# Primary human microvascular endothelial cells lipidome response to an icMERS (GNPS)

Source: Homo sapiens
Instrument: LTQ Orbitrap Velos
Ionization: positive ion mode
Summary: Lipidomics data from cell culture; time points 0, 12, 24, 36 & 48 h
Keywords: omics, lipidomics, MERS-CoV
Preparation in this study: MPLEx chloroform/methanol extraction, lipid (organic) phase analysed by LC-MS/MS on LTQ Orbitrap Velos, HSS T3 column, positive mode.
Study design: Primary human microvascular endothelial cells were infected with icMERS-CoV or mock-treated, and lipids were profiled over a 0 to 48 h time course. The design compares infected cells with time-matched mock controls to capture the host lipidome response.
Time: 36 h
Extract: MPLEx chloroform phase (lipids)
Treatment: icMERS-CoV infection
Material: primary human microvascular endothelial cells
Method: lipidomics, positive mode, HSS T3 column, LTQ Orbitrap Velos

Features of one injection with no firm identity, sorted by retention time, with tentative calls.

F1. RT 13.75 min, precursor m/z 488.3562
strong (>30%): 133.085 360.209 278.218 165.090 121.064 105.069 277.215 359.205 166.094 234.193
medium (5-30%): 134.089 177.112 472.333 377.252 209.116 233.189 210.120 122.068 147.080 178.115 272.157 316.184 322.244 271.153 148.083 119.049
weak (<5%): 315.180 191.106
[M+NH4]+ of C26H46O7; best candidate, uncertain: CC(C)(C)CC(C)(C)c1ccc(OCCOCCOCCOCCOCCOCCO)cc1. Likely class: Benzene and substituted derivatives.
Possible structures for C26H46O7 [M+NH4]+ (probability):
0.64 CC(C)(C)CC(C)(C)c1ccc(OCCOCCOCCOCCOCCOCCO)cc1
0.36 something else
Peak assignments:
105.069 C8H9+
119.049 C8H7O+
121.064 C8H9O+
147.080 C10H11O+
165.090 C10H13O2+
209.116 C12H17O3+
233.189 C16H25O+
271.153 C14H23O5+
315.180 C16H27O6+
359.205 C18H31O7+
377.252 C19H37O7+

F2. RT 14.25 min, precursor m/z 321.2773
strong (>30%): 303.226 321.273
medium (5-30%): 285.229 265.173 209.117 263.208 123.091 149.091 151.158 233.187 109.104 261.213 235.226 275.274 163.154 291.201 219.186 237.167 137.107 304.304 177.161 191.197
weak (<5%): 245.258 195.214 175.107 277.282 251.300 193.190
The ion is C21H37O2+. A better scan would help confirm this. Much of the strong signal is not assigned to this ion.

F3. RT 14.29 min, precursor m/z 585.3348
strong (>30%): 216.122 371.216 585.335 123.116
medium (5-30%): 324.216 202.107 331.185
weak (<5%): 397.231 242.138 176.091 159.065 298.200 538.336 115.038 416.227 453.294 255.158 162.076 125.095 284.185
Small ions: 123.116 C9H15+. Formula candidates: C29H49N2O10+, score 0.25.

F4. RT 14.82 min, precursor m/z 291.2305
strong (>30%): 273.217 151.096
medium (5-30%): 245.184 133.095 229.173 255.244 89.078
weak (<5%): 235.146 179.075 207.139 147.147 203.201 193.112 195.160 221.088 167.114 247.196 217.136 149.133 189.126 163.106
Ion formula probably C19H31O2+.

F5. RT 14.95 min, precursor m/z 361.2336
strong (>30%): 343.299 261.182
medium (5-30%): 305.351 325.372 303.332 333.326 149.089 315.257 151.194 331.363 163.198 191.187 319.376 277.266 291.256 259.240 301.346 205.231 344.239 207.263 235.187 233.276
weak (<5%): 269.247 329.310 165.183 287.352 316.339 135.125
The ion is C20H34NaO4+. This ion alone may not settle the call.

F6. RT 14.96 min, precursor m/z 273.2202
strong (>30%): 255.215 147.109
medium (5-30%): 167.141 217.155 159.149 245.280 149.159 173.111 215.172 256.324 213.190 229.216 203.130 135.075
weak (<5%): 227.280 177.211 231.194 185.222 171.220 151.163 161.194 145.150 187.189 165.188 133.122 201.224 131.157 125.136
The ion is C19H29O+. A better scan would help confirm this. Much of the strong signal is not assigned to this ion.

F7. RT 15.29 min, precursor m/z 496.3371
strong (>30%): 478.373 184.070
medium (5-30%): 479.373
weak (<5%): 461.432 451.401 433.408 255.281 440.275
Ion formula probably C24H51NO7P+. Much of the strong signal is not assigned to this ion.

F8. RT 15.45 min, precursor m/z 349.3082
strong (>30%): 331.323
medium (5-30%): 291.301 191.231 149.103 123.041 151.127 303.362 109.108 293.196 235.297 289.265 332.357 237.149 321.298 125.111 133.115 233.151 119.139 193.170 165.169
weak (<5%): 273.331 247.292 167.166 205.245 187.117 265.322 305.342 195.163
The ion is C23H41O2+. A better scan would help confirm this. Much of the strong signal is not assigned to this ion.

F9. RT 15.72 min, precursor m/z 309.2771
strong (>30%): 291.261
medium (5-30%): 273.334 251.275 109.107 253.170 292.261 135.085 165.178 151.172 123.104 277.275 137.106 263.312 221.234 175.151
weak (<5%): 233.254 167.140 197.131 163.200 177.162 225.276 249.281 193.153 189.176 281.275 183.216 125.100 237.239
Ion formula probably C20H37O2+. Much of the strong signal is not assigned to this ion.

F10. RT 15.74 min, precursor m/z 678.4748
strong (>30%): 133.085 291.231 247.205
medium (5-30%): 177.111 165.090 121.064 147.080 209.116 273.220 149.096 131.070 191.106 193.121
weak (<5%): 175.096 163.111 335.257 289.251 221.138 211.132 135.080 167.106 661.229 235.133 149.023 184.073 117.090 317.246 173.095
Tentatively CCCCCCCCCc1ccc(OCCOCCOCCOCCOCCOCCOCCOCCOCCOCCO)cc1 or a related isomer (C35H64O11, [M+NH4]+). Likely class: Phenol ethers.
Possible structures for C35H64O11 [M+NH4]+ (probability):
0.28 CCCCCCCCCc1ccc(OCCOCCOCCOCCOCCOCCOCCOCCOCCOCCO)cc1
0.06 CC(C)CC(C)CC(C)c1ccc(OCCOCCOCCOCCOCCOCCOCCOCCOCCOCCO)cc1
0.06 CCC(C)CCC(CC)c1ccc(OCCOCCOCCOCCOCCOCCOCCOCCOCCOCCO)cc1
0.04 CCCCCCC(C)(C)c1ccc(OCCOCCOCCOCCOCCOCCOCCOCCOCCOCCO)cc1
0.03 CC(C)CCCCCCc1ccc(OCCOCCOCCOCCOCCOCCOCCOCCOCCOCCO)cc1
0.53 something else
Peak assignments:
121.064 C8H9O+
131.070 C6H11O3+
133.085 C6H13O3+
147.080 C10H11O+
149.096 C10H13O+
163.111 C11H15O+
165.090 C10H13O2+
175.096 C8H15O4+
177.111 C8H17O4+
191.106 C12H15O2+
193.121 C12H17O2+
209.116 C12H17O3+
247.205 C17H27O+
273.220 C19H29O+
289.251 C20H33O+
291.231 C19H31O2+
335.257 C21H35O3+

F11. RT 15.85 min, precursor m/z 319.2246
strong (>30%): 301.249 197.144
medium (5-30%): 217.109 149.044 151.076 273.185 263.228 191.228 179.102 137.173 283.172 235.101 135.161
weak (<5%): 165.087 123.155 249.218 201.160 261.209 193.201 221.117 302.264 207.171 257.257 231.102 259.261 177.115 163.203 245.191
Ion formula probably C20H31O3+. Much of the strong signal is not assigned to this ion.

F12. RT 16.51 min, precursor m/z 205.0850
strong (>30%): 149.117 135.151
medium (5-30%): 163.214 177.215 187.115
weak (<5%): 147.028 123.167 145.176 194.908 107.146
Ion formula probably C12H13O3+. A better scan would help confirm this. Much of the strong signal is not assigned to this ion.

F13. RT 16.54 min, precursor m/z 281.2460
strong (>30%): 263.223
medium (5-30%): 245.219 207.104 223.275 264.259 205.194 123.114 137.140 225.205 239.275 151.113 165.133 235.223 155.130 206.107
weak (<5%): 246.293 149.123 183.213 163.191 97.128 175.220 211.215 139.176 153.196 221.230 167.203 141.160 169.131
Ion formula probably C18H33O2+. Much of the strong signal is not assigned to this ion.

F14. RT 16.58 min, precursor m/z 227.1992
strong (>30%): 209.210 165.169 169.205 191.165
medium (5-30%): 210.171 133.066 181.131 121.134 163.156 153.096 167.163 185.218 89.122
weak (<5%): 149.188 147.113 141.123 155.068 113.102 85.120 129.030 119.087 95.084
Ion formula probably C14H27O2+. A better scan would help confirm this. Much of the strong signal is not assigned to this ion.

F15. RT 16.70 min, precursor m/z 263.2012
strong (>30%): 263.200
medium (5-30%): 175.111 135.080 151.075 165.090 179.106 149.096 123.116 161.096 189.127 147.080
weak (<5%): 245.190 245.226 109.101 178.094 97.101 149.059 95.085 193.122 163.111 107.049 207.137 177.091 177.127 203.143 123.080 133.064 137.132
Small ions: 149.096 C10H13O+, 137.132 C10H17+, 135.080 C9H11O+, 123.116 C9H15+, 109.101 C8H13+, 97.101 C7H13+, 95.085 C7H11+.

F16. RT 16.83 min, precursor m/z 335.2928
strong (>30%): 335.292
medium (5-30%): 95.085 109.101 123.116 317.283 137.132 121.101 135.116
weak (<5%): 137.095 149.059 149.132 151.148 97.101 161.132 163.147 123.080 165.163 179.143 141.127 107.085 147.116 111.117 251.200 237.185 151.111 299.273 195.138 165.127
C22H39O2+; most likely C22H38O2 as [M+H]+. No structure assigned. Likely class: Fatty Acyls.
Peak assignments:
95.085 C7H11+
97.101 C7H13+
107.085 C8H11+
109.101 C8H13+
111.117 C8H15+
121.101 C9H13+
123.080 C8H11O+
123.116 C9H15+
135.116 C10H15+
137.095 C9H13O+
137.132 C10H17+
141.127 C9H17O+
147.116 C11H15+
149.132 C11H17+
151.111 C10H15O+
151.148 C11H19+
161.132 C12H17+
163.147 C12H19+
165.127 C11H17O+
165.163 C12H21+
179.143 C12H19O+
195.138 C12H19O2+
237.185 C15H25O2+
251.200 C16H27O2+
299.273 C22H35+
317.283 C22H37O+
335.292 C22H39O2+ (precursor)

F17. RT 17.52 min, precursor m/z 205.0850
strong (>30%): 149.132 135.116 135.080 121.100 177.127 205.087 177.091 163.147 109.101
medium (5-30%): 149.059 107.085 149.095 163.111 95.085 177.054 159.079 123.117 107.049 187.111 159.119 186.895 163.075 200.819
The ion is C12H13O3+.

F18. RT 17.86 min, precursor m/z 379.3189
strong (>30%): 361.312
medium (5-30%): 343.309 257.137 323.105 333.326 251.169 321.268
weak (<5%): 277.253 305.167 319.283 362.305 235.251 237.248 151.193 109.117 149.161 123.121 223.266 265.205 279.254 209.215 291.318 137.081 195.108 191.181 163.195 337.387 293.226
The ion is C24H43O3+. A better scan would help confirm this.

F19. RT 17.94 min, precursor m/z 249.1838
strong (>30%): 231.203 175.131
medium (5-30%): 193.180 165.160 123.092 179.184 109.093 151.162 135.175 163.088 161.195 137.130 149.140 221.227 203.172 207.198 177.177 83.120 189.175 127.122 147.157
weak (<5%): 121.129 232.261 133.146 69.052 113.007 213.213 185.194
The ion is C16H25O2+. A better scan would help confirm this. Much of the strong signal is not assigned to this ion.
